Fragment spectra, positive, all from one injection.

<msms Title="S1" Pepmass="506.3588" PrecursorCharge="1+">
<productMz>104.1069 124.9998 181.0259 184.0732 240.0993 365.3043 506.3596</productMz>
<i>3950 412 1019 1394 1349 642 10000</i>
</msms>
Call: Ion C26H53NO6P+, likely [M+H]+ of C26H52NO6P; structure open. Likely class: Glycerophospholipids. Confidence 0.98. RT = 1188 s.
Peak formulas, by exact mass: 506.3596 precursor; 365.3043 C23H41O3+; 240.0993 C8H19NO5P+; 184.0732 C5H15NO4P+; 181.0259 C5H10O5P+; 124.9998 C2H6O4P+; 104.1069 C5H14NO+

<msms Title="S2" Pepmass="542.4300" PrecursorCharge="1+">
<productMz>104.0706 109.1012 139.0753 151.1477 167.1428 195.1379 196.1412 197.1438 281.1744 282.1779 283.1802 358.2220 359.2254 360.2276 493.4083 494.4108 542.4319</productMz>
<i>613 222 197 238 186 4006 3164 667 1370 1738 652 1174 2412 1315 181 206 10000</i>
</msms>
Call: Fragments with one fitting formula: 151.1477 C11H19+, 109.1012 C8H13+, 104.0706 C4H10NO2+. Formula: undetermined. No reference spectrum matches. RT = 1195 s

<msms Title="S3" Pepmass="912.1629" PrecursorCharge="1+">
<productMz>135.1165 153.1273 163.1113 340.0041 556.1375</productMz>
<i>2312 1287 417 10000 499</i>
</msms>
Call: Tentatively 3-Hydroxy-3-methylglutaryl-CoA, CC(O)(CC(=O)O)CC(=O)SCCNC(=O)CCNC(=O)C(O)C(C)(C)COP(=O)(O)OP(=O)(O)OCC1OC(n2cnc3c(N)ncnc32)C(O)C1OP(=O)(O)O or a related isomer (C27H44N7O20P3S, [M+H]+). Confidence 0.54. RT = 1197 s.
Possible structures for C27H44N7O20P3S [M+H]+ (probability): 3-Hydroxy-3-methylglutaryl-CoA, CC(O)(CC(=O)O)CC(=O)SCCNC(=O)CCNC(=O)C(O)C(C)(C)COP(=O)(O)OP(=O)(O)OCC1OC(n2cnc3c(N)ncnc32)C(O)C1OP(=O)(O)O: 0.38; other: 0.62
Peak formulas, by exact mass: 153.1273 C10H17O+; 135.1165 C10H15+

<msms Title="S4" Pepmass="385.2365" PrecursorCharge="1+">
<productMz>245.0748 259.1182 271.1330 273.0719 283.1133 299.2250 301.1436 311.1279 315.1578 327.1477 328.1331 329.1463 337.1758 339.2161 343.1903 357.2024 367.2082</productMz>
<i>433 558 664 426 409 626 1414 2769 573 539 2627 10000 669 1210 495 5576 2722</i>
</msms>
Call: The ion is C24H33O4+. This scan alone may not settle the call. Much of the strong signal is not assigned to this ion. RT = 1201 s

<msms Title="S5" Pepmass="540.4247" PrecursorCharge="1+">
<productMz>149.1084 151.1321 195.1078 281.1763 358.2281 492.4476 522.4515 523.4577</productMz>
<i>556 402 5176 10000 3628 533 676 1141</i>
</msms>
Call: Best ion formula, uncertain: C31H58NO6+. This scan alone may not settle the call. Confidence 0.69. RT = 1209 s.
Peak formulas, by exact mass: 281.1763 C19H23NO+•

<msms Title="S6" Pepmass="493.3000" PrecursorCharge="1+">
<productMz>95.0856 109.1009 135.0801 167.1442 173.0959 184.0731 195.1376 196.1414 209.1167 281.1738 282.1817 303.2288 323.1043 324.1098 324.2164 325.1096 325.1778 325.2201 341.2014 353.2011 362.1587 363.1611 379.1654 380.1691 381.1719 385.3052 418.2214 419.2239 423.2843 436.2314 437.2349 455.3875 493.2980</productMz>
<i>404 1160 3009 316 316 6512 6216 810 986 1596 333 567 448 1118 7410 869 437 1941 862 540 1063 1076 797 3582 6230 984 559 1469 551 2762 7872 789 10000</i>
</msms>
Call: Fragments with one fitting formula: 135.0801 C9H11O+, 109.1009 C8H13+, 95.0856 C7H11+. Formula: undetermined. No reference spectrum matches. RT = 1213 s

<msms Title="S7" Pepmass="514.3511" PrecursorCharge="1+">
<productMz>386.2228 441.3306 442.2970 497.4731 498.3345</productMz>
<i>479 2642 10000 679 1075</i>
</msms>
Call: Best ion formula, uncertain: C31H48NO5+. This scan alone may not settle the call. RT = 1223 s

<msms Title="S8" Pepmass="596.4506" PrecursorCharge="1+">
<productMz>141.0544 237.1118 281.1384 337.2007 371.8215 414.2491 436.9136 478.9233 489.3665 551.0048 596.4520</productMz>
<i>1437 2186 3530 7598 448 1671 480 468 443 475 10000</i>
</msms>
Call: Formula candidates: C34H62NO7+ (77% of fragment height). If C34H62NO7+: fragment formulas: 414.2491 C21H36NO7+, 337.2007 C19H29O5+, 281.1384 C15H21O5+, 237.1118 C13H17O4+, 141.0544 C7H9O3+. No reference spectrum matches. RT = 1224 s

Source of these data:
Source: Homo sapiens
Mass spectrometer: LTQ Orbitrap Velos
Study design: Lipidomics of human 2B4 cells mock-infected or infected with icSARS-CoV or the icSARS-CoV delta ORF6 mutant at MOI 5. Cells were harvested over a time course from 0 to 72 h post-infection, with replicates per group.
Preparation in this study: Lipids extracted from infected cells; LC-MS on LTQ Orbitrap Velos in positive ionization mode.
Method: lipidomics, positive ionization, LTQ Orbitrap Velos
Treatment: icSARS-CoV infection
Strain: 2B4
Time: 60 h post-infection
Material: cells
Dose: MOI 5
Project: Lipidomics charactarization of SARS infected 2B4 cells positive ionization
Keywords: proteomics
